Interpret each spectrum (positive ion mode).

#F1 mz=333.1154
# +++ (over 40%)
333.1152 [C12H22NaO9+ (precursor)]
# ++ (10 to 40%)
275.1102 [C10H20NaO7+ (C2H2O2 lost)]
# + (up to 10%)
119.0859 [C9H11+] 167.0699 [C9H11O3+ (C3H11NaO6 lost)] 270.1057 287.1306 298.0992 298.1330 301.0872 315.0982
Interpretation: Ion formula probably C12H22NaO9+. Retention 39 s.

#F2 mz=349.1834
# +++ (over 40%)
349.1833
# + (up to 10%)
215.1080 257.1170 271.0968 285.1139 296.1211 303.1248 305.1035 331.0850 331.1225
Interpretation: Composition C14H30NaO8+; not identified further. This ion alone may not settle the call. Retention 40 s.

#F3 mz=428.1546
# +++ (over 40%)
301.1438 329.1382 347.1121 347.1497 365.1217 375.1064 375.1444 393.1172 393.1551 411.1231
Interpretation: Likely formula C19H22O10 ([M+NH4]+, ion C19H26NO10+). Retention 40 s.

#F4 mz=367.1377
# +++ (over 40%)
367.1388 [C18H23O8+ (precursor)]
# ++ (10 to 40%)
215.1064 [C14H15O2+ (C4H8O6 lost)] 243.1010 289.1082 [C16H17O5+ (C2H6O3 lost)] 303.1254 321.1354 [C17H21O6+ (CH2O2 lost)] 331.1198 [C18H19O6+ (2 H2O lost)] 335.1108 349.1320 350.1267
Interpretation: Composition C18H23O8+; not identified further. Possibly formed in the source. Retention 43 s.

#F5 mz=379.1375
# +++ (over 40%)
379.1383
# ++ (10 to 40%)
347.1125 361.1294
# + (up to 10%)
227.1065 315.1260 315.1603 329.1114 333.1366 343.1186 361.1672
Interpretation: Mass differences fit CH4O to 347.1125, 2 H2O to 343.1186. Retention 45 s.

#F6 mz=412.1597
# +++ (over 40%)
313.1435 331.1180 [C18H19O6+ (CH7NO3 lost)] 331.1545 349.1279 [C18H21O7+ (CH5NO2 lost)] 359.1123 [C19H19O7+ (2 H2O + NH3 lost)] 359.1499 377.1226 377.1609 395.1284
# ++ (10 to 40%)
395.1724
Interpretation: Likely formula C19H22O9 ([M+NH4]+, ion C19H26NO9+). Retention 45 s.

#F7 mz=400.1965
# +++ (over 40%)
273.1123 [C16H17O4+ (C3H13NO4 lost)] 301.1434 [C18H21O4+ (CH9NO4 lost)] 319.1179 [C17H19O6+ (C2H11NO2 lost)] 319.1542 [C18H23O5+ (CH7NO3 lost)] 337.1285 [C17H21O7+ (C2H9NO lost)] 347.1122 347.1495 [C19H23O6+ (2 H2O + NH3 lost)] 365.1227 365.1602 [C19H25O7+ (H2O + NH3 lost)] 383.1314
Interpretation: Likely formula C19H26O8 ([M+NH4]+, ion C19H30NO8+). Retention 46 s.

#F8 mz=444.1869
# +++ (over 40%)
303.1232 [C17H19O5+ (C3H11NO5 lost)] 331.1182 [C18H19O6+ (C2H11NO4 lost)] 349.1282 [C18H21O7+ (C2H9NO3 lost)] 363.1439 [C19H23O7+ (CH7NO3 lost)] 377.1206 391.1339 391.1855 [C17H29NO9+•] 395.1304 409.1467 427.1603 [C20H27O10+ (NH3 lost)]
Interpretation: Composition C20H30NO10+; not identified further. Retention 50 s.

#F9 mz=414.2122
# +++ (over 40%)
315.1594 [C19H23O4+ (CH9NO4 lost)] 333.1333 [C18H21O6+ (C2H11NO2 lost)] 333.1700 [C19H25O5+ (CH7NO3 lost)] 351.1445 [C18H23O7+ (C2H9NO lost)] 361.1280 361.1657 [C20H25O6+ (2 H2O + NH3 lost)] 379.1384 379.1767 [C20H27O7+ (H2O + NH3 lost)] 397.1487
# ++ (10 to 40%)
319.1183 [C17H19O6+ (C3H13NO2 lost)]
Interpretation: Likely formula C20H28O8 ([M+NH4]+, ion C20H32NO8+). Retention 52 s.

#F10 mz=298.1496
# +++ (over 40%)
117.0550 [C5H9O3+ (C6H15NO5 lost)]
# ++ (10 to 40%)
103.0395 [C4H7O3+ (C7H17NO5 lost)] 103.0759 [C5H11O2+ (C6H13NO6 lost)]
# + (up to 10%)
161.0811 [C7H13O4+ (C4H11NO4 lost)] 223.1180 [C9H19O6+ (C2H5NO2 lost)] 252.1232 263.0907 263.1277 266.1037 280.1179
Interpretation: [M+NH4]+ of C11H20O8; best candidate, uncertain: COC(=O)COCCOCCOCCOCC(=O)O. Retention 52 s.
Possible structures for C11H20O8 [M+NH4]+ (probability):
  COC(=O)COCCOCCOCCOCC(=O)O 0.54
  none of these 0.46

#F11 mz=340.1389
# +++ (over 40%)
259.1319 277.1440 287.1281 305.1030 [C16H17O6+ (H2O + NH3 lost)] 305.1393 308.1140 [C15H18NO6+ (CH4O lost)] 322.1294 [C16H20NO6+ (H2O lost)] 323.1139 [C16H19O7+ (NH3 lost)] 323.1504 340.1401 [C16H22NO7+ (precursor)]
Interpretation: Ion formula probably C16H22NO7+. Retention 58 s.

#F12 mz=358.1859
# +++ (over 40%)
263.0919 [C14H15O5+ (C3H13NO2 lost)] 295.1181 [C15H19O6+ (C2H9NO lost)] 305.1389 [C17H21O5+ (2 H2O + NH3 lost)] 309.0975 323.1130 323.1494 [C17H23O6+ (H2O + NH3 lost)] 341.1237
# ++ (10 to 40%)
277.1091 277.1410 305.1019
Interpretation: Likely formula C17H24O7 ([M+NH4]+, ion C17H28NO7+). Retention 58 s.

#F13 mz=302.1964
# +++ (over 40%)
102.0919 [C5H12NO+] 302.1972 [C15H28NO5+ (precursor)]
# ++ (10 to 40%)
123.1172 [C9H15+ (C6H13NO5 lost)]
# + (up to 10%)
81.0706 [C6H9+] 84.0814 [C5H10N+] 128.1072 239.1282 249.1111 267.1237 285.1346
Interpretation: [M+H]+ of C15H27NO5; best candidate, uncertain: CC1(C)CC(OC(=O)CCC(=O)O)CC(C)(C)N1CCO. Retention 63 s.
Possible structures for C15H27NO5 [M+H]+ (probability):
  CC1(C)CC(OC(=O)CCC(=O)O)CC(C)(C)N1CCO 0.64
  CC1(C)CC(O)CC(C)(C)N1CCOC(=O)CCC(=O)O 0.05
  CCON1C(C)(C)CC(OC(=O)CCC(=O)O)CC1(C)C 0.04
  CC(O)N1C(C)(C)CC(OC(=O)CCC(=O)O)CC1(C)C 0.03
  none of these 0.24

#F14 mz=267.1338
# +++ (over 40%)
267.1347 [C13H19N2O4+ (precursor)]
# ++ (10 to 40%)
235.1086 [C12H15N2O3+ (CH4O lost)] 249.1261
# + (up to 10%)
133.1015 [C10H13+ (C3H6N2O4 lost)] 161.0962 [C11H13O+ (C2H6N2O3 lost)] 221.1313 222.1125 [C12H16NO3+ (CH3NO lost)] 231.1131 [C13H15N2O2+ (2 H2O lost)] 235.0751 250.1061
Interpretation: Ion formula probably C13H19N2O4+. Retention 66 s.
Possible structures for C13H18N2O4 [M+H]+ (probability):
  COc1cc(OC)nc(C2CCCCC2C(=O)O)n1 0.32
  none of these 0.68

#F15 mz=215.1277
# +++ (over 40%)
133.1013 [C10H13+ (CH6O4 lost)] 151.1118 [C10H15O+ (CH2O2 + H2O lost)] 215.1276 [C11H19O4+ (precursor)]
# ++ (10 to 40%)
91.0548 [C7H7+ (C4H12O4 lost)] 105.0703 [C8H9+ (C3H10O4 lost)] 107.0857 [C8H11+ (C3H8O4 lost)] 109.1015 [C8H13+ (C3H6O4 lost)] 161.0961 [C11H13O+ (3 H2O lost)] 179.1067 [C11H15O2+ (2 H2O lost)]
# + (up to 10%)
93.0704 [C7H9+ (C4H10O4 lost)]
Interpretation: Tentatively the lipid FA 11:2;O2 (C11H18O4, [M+H]+). Retention 70 s.

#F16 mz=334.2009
# +++ (over 40%)
334.2017 [C19H28NO4+ (precursor)]
# ++ (10 to 40%)
160.0968 [C7H14NO3+ (C12H14O lost)] 316.1907 [C19H26NO3+ (H2O lost)]
# + (up to 10%)
176.1436 [C12H18N+ (C7H10O4 lost)] 207.0657 [C11H11O4+ (C8H17N lost)] 239.0913 257.1027 267.0867 285.0975 299.1133
Interpretation: Likely formula C19H27NO4 ([M+H]+, ion C19H28NO4+). Retention 71 s.
Possible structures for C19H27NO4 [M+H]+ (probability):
  Drotebanol, COc1ccc2c(c1OC)C13CCN(C)C(C2)C1(O)CCC(O)C3 0.50
  none of these 0.50

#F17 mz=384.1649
# +++ (over 40%)
289.1076 [C16H17O5+ (C2H9NO3 lost)] 303.1237 [C17H19O5+ (CH7NO3 lost)] 303.1590 321.1342 [C17H21O6+ (CH5NO2 lost)] 331.1182 [C18H19O6+ (2 H2O + NH3 lost)] 331.1545 349.1282 [C18H21O7+ (H2O + NH3 lost)] 349.1656 367.1366 367.1843
Interpretation: Likely formula C18H22O8 ([M+NH4]+, ion C18H26NO8+). Retention 72 s.

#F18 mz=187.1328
# +++ (over 40%)
81.0705 [C6H9+ (C4H10O3 lost)] 123.1170 [C9H15+ (CH2O2 + H2O lost)]
# ++ (10 to 40%)
83.0861 [C6H11+ (C4H8O3 lost)] 93.0703 [C7H9+ (C3H10O3 lost)] 133.1013 [C10H13+ (3 H2O lost)] 169.0791 187.1329 [C10H19O3+ (precursor)]
# + (up to 10%)
109.1014 [C8H13+ (C2H6O3 lost)] 111.0807 [C7H11O+ (C3H8O2 lost)] 151.1118 [C10H15O+ (2 H2O lost)]
Interpretation: Likely formula C10H18O3 ([M+H]+, ion C10H19O3+). Retention 73 s.

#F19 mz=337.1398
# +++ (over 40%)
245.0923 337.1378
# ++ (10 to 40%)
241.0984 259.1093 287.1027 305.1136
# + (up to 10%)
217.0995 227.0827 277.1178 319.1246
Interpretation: Mass differences fit CH4O to 305.1136. Formula candidates: C16H21N2O6+ (72% of fragment height). Retention 91 s.

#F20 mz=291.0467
# +++ (over 40%)
130.0500 [C5H8NO3+ (C5H7NOS2 lost)] 243.0434 [C9H11N2O4S+ (CH4S lost)]
# ++ (10 to 40%)
84.0449 [C4H6NO+] 109.0527 [C6H7NO+•] 112.0397 [C5H6NO2+ (C5H9NO2S2 lost)] 140.0166 [C6H6NOS+ (C4H9NO3S lost)] 142.0499 [C6H8NO3+ (C4H7NOS2 lost)] 188.0201 [C7H10NOS2+ (C3H5NO3 lost)] 273.1221
# + (up to 10%)
168.0117 [C7H6NO2S+ (C3H9NO2S lost)]
Interpretation: Likely formula C10H14N2O4S2 ([M+H]+, ion C10H15N2O4S2+). Retention 111 s.

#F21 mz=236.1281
# +++ (over 40%)
236.1286 [C13H18NO3+ (precursor)]
# ++ (10 to 40%)
159.0654 190.1225 [C12H16NO+ (CH2O2 lost)] 218.1175 [C13H16NO2+ (H2O lost)]
# + (up to 10%)
97.0653 [C6H9O+ (C7H9NO2 lost)] 162.0912 [C10H12NO+ (C3H6O2 lost)] 163.1357 [C11H17N+•] 191.1310 [C12H17NO+•] 192.1386 [C12H18NO+ (CO2 lost)] 200.1073 [C13H14NO+ (2 H2O lost)]
Interpretation: Composition C13H18NO3+; not identified further. Retention 119 s.

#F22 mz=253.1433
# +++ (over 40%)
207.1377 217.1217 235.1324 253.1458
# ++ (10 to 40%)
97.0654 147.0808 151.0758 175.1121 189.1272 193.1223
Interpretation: Mass differences fit H2O to 235.1324, 2 H2O to 217.1217, CH2O2 to 207.1377, C2H4O2 to 193.1223. Small ions: 97.0654 C6H9O+. Retention 122 s.

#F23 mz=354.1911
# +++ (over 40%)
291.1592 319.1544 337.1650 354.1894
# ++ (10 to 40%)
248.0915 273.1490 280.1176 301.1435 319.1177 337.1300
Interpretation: Mass differences fit NH3 to 337.1650, H2O + NH3 to 319.1544. Formula candidates: C18H28NO6+ (70% of fragment height). Top candidate: [M+NH4]+ of C18H24O6. Under C18H28NO6+: assigned ions: 337.1650 C18H25O6+, 319.1544 C18H23O5+, 301.1435 C18H21O4+, 291.1592 C17H23O4+, 273.1490 C17H21O3+. Retention 123 s.

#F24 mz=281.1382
# +++ (over 40%)
179.0702 [C10H11O3+ (C5H10O2 lost)] 197.0810 [C10H13O4+ (C5H8O lost)] 263.1398
# ++ (10 to 40%)
151.0758 [C9H11O2+ (C6H10O3 lost)] 175.1119 [C12H15O+ (C3H6O4 lost)] 203.1068 [C13H15O2+ (C2H6O3 lost)] 221.1177 [C13H17O3+ (C2H4O2 lost)] 235.1319 249.1248 264.1225
Interpretation: Composition C15H21O5+; not identified further. Retention 125 s.

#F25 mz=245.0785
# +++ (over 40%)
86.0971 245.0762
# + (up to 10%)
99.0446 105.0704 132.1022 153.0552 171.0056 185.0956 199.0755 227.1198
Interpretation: Small ions: 153.0552 C8H9O3+, 105.0704 C8H9+, 86.0971 C5H12N+. Often a marker: 86.0971 (leucine or isoleucine immonium); isomers are possible. Retention 131 s.

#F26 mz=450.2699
# +++ (over 40%)
125.0964 [C8H13O+] 189.1124 [C9H17O4+] 227.1279 [C12H19O4+] 245.1382 [C12H21O5+] 415.2323 [C21H35O8+ (H2O + NH3 lost)]
# ++ (10 to 40%)
97.1018 [C7H13+] 107.0861 [C8H11+] 397.2223 [C21H33O7+ (2 H2O + NH3 lost)]
# + (up to 10%)
83.0862 [C6H11+] 171.1018 [C9H15O3+]
Interpretation: Ion formula probably C21H40NO9+. Retention 139 s.

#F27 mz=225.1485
# +++ (over 40%)
163.0212 191.0163 197.1535 [C12H21O2+ (CO lost)] 225.1492 [C13H21O3+ (precursor)]
# ++ (10 to 40%)
95.0862 [C7H11+ (C6H10O3 lost)] 107.0857 [C8H11+ (C5H10O3 lost)] 119.0859 [C9H11+ (C4H10O3 lost)] 121.1014 [C9H13+ (C4H8O3 lost)] 125.0964 [C8H13O+ (C5H8O2 lost)] 161.1325 [C12H17+ (CH2O2 + H2O lost)]
Interpretation: Composition C13H21O3+; not identified further. Retention 152 s.

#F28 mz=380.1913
# +++ (over 40%)
87.0446 [C4H7O2+] 155.0702 [C8H11O3+] 173.0814 [C8H13O4+] 191.0918 [C8H15O5+ (C8H15NO4 lost)] 345.1696
# ++ (10 to 40%)
105.0549 [C4H9O3+] 259.1170 317.1756 327.1599 363.1846
Interpretation: Likely formula C16H26O9 ([M+NH4]+, ion C16H30NO9+). This scan alone may not settle the call. Retention 156 s.

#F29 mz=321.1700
# +++ (over 40%)
123.0809 [C8H11O+ (C10H14O4 lost)] 137.0960 [C9H13O+ (C9H12O4 lost)] 201.1281 [C14H17O+ (C4H8O4 lost)] 243.1370 257.1547 [C17H21O2+ (CH2O2 + H2O lost)] 261.1492 [C16H21O3+ (C2H4O2 lost)] 285.1493 [C18H21O3+ (2 H2O lost)] 289.1175 303.1283 303.1624
Interpretation: Likely formula C18H24O5 ([M+H]+, ion C18H25O5+). Retention 157 s.

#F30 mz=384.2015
# +++ (over 40%)
307.1537 349.1654 [C19H25O6+ (H2O + NH3 lost)]
# ++ (10 to 40%)
289.1438 [C17H21O4+ (C2H9NO3 lost)] 303.1590 [C18H23O4+ (CH7NO3 lost)] 321.1703 [C18H25O5+ (CH5NO2 lost)] 331.1549 [C19H23O5+ (2 H2O + NH3 lost)] 335.1488 [C18H23O6+ (CH7NO lost)] 349.1285 367.1407 367.1815
Interpretation: Likely formula C19H26O7 ([M+NH4]+, ion C19H30NO7+). Retention 161 s.

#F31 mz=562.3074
# +++ (over 40%)
103.0395 [C4H7O3+] 117.0550 [C5H9O3+]
# ++ (10 to 40%)
161.0813 [C7H13O4+]
# + (up to 10%)
87.0447 [C4H7O2+] 89.0603 [C4H9O2+] 103.0760 [C5H11O2+] 133.0866 [C6H13O3+] 147.0655 [C6H11O4+] 207.1233 562.3066 [C23H48NO14+ (precursor)]
Interpretation: [M+NH4]+ of C23H44O14; best candidate, uncertain: COC(=O)COCCOCCOCCOCCOCCOCCOCCOCCOCCOCC(=O)O. Retention 164 s.
Possible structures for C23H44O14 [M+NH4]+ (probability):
  COC(=O)COCCOCCOCCOCCOCCOCCOCCOCCOCCOCC(=O)O 0.63
  none of these 0.37

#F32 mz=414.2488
# +++ (over 40%)
143.0706 [C7H11O3+] 165.0912 [C10H13O2+] 183.1019 [C10H15O3+]
# ++ (10 to 40%)
83.0497 [C5H7O+] 95.0498 [C6H7O+] 95.0861 [C7H11+] 109.0651 [C7H9O+] 125.0601 [C7H9O2+] 201.1119 [C10H17O4+] 214.1447 [C11H20NO3+]
Interpretation: Likely formula C21H35NO7 ([M+H]+, ion C21H36NO7+). Retention 178 s.

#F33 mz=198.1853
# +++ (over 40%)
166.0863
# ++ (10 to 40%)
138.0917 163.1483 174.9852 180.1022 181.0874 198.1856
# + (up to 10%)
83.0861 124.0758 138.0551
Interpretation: Ion formula probably C12H24NO+. Some main peaks are unassigned, so the spectrum may be mixed. Retention 180 s.

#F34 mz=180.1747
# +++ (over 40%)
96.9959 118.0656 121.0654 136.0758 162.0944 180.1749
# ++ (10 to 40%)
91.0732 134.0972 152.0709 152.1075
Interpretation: Ion formula probably C12H22N+. This ion alone may not settle the call. Retention 180 s.

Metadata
Instrument: Q Exactive
Preparation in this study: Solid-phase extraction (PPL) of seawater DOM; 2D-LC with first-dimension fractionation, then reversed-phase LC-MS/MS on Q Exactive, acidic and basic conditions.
Run type: pooled QC
Method: basic mobile phase
Dataset: 2D-DOM I
Tags: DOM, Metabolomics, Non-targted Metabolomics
